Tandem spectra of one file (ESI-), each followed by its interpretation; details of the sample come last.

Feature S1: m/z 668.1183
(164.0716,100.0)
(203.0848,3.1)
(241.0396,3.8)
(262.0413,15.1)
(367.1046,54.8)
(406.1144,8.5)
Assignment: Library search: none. Candidate ion formulas, none certain: C31H27NO14P-, score 0.09. RT = 4.2 min

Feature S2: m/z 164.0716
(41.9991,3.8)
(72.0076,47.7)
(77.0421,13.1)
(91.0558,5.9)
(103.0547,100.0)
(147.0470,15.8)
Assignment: Likely Phenylalanine, NC(Cc1ccccc1)C(=O)O (C9H11NO2, [M-H]-). Class: Carboxylic acids and derivatives. This scan alone may not settle the call. (p = 0.80). RT = 4.2 min.
Chance of each structure for C9H11NO2 [M-H]-: Phenylalanine, NC(Cc1ccccc1)C(=O)O, p=0.80; 2-amino-2-cyclohepta-2,4,6-trien-1-ylacetic acid, NC(C(=O)O)C1C=CC=CC=C1, p=0.04; something else, p=0.16
Peak formulas, by exact mass: 91.0558 C7H7- (*Cc1ccccc1); 103.0547 C8H7- loss of CH3NO2

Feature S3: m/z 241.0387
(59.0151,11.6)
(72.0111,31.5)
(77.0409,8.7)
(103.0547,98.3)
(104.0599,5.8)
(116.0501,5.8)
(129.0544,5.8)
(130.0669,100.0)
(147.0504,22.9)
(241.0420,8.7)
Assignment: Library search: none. No formula scored well. Fragments with one fitting formula: 130.0669 C9H8N-, 116.0501 C8H6N-, 77.0409 C6H5-. RT = 4.2 min

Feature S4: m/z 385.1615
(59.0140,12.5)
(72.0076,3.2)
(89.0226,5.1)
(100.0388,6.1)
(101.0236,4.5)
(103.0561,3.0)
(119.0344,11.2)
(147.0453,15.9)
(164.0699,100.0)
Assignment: Tentative composition C17H25N2O8-. (p = 0.59). RT = 4.2 min.
Peak formulas, by exact mass: 59.0140 C2H3O2-; 101.0236 C4H5O3-; 119.0344 C4H7O4-; 147.0453 C9H7O2-

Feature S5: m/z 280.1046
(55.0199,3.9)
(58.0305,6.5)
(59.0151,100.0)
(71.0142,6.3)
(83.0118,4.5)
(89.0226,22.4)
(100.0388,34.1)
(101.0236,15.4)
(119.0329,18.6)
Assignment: Tentative composition C10H18NO8-. Another ion of the same compound would help confirm this. RT = 4.2 min

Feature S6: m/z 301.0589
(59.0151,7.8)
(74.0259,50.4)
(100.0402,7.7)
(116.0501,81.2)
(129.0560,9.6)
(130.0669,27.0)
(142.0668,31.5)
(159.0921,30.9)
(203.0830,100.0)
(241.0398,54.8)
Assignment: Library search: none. Candidate ion formulas, none certain: C11H14N2O6P-, score 0.56; C12H14ClN2O5-, score 0.09. The first would be C11H15N2O6P as [M-H]-. Under C11H14N2O6P-: fragments: 241.0398 C9H10N2O4P-, 203.0830 C11H11N2O2-, 159.0921 C10H11N2-, 142.0668 C10H8N-, 130.0669 C9H8N-, 129.0560 C6H9O3-, 116.0501 C8H6N-, 100.0402 C4H6NO2-, 74.0259 C2H4NO2-. Mass differences fit H3PO4 to 203.0830. RT = 4.2 min

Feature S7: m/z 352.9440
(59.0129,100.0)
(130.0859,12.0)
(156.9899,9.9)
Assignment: Reads as salt cluster ion (C6H12O10PK2-). (p = 0.95). RT = 4.2 min

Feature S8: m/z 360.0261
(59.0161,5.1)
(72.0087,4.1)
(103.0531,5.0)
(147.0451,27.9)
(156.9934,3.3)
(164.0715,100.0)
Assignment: Tentative composition C17H15BrNO3-. (p = 0.59). RT = 4.2 min.
Chance of each structure for C17H16BrNO3 [M-H]-: 2-[[2-(3-bromophenyl)acetyl]amino]-3-phenylpropanoic acid, O=C(Cc1cccc(Br)c1)NC(Cc1ccccc1)C(=O)O, p=0.11; O=C(Cc1ccccc1Br)NC(Cc1ccccc1)C(=O)O (in silico), p=0.05; 2-[[2-(4-bromophenyl)acetyl]amino]-3-phenylpropanoic acid, O=C(Cc1ccc(Br)cc1)NC(Cc1ccccc1)C(=O)O, p=0.03; something else, p=0.81
Peak formulas, by exact mass: 72.0087 C2H2NO2-; 147.0451 C9H7O2-; 164.0715 C9H10NO2- loss of C8H5BrO

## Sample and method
Source: Homo sapiens
Acquired on: ABI Sciex 6600 TripleTOF
Genotype: wild type
Strain: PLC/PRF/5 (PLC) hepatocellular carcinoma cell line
Material: Cultured cells
Run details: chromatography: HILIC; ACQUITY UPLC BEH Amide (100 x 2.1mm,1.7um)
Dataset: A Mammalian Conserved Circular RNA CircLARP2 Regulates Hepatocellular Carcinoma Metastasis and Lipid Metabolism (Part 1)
